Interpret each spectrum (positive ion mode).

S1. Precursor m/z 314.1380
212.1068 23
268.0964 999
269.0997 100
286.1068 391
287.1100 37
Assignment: Likely Coumarin 314, CCOC(=O)c1cc2cc3c4c(c2oc1=O)CCCN4CCC3 (C18H19NO4, [M+H]+). Class: Coumarins and derivatives. Estimated probability 0.89. RT = 319 s.
Fragment ions: 286.1068 C16H16NO4+ (C2H4 lost); 268.0964 C16H14NO3+ (C2H6O lost)
Structure candidates for C18H19NO4 [M+H]+, most likely first: Coumarin 314, CCOC(=O)c1cc2cc3c4c(c2oc1=O)CCCN4CCC3 0.89; none of these 0.11

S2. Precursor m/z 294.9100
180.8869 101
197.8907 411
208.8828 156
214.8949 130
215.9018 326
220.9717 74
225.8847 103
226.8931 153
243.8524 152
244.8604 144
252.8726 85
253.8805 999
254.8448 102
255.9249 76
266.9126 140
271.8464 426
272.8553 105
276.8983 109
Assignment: Likely inorganic or metal-containing ion. Estimated probability 0.80. RT = 740 s

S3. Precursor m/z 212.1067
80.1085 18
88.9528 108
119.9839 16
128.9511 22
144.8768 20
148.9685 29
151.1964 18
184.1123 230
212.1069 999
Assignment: Tentative composition C14H14NO+. Estimated probability 0.53. RT = 324 s.
Fragment ions: 212.1069 C14H14NO+ (precursor); 184.1123 C13H14N+ (CO lost)

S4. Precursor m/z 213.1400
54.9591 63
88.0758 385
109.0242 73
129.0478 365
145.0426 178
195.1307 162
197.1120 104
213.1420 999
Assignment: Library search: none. No confident formula. Neutral losses: H2O to 195.1307. RT = 552 s

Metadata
Acquired on: Q Exactive
Preparation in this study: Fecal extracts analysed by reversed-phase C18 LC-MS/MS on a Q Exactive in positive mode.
This injection: run type: standard
Project: ONR Primary - Rat - fecal
Tags: ONR, Stool, metabolomics, sleep, GNPS
